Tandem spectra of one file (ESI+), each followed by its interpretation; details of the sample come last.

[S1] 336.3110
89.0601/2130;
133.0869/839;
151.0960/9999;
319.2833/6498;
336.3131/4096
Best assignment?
[M+NH4]+ of C18H38O4; probably Triethylene Glycol Monododecyl Ether, CCCCCCCCCCCCOCCOCCOCCO or a near isomer. Likely class: Organooxygen compounds. tR 1.9 min.
Assigned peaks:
  151.0960 = C6H15O4+
  319.2833 = C18H39O4+ (NH3 lost)
  336.3131 = C18H42NO4+ precursor
Possible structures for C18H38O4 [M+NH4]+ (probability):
  Triethylene Glycol Monododecyl Ether, CCCCCCCCCCCCOCCOCCOCCO, p=0.80
  2-[2-[2-(10-methylundecoxy)ethoxy]ethoxy]ethanol, CC(C)CCCCCCCCCOCCOCCOCCO, p=0.03
  not listed, p=0.17

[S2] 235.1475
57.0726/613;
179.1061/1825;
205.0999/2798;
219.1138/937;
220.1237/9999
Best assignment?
Best ion formula, uncertain: C18H19+. tR 1.9 min.
Assigned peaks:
  205.0999 = C16H13+ (C2H6 lost)
  220.1237 = C17H16+•

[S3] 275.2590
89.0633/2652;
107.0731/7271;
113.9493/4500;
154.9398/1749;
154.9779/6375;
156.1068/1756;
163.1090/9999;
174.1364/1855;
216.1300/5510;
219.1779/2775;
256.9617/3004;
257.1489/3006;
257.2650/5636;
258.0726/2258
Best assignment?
Best ion formula, uncertain: C16H35O3+. The call may need more than this one scan. tR 1.9 min.

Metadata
Source: Mus musculus
Time: 24 weeks of age
Treatment: high-fat diet plus streptozotocin, diet reversed to control
Material: sciatic nerve
Strain: C57BL/6
Data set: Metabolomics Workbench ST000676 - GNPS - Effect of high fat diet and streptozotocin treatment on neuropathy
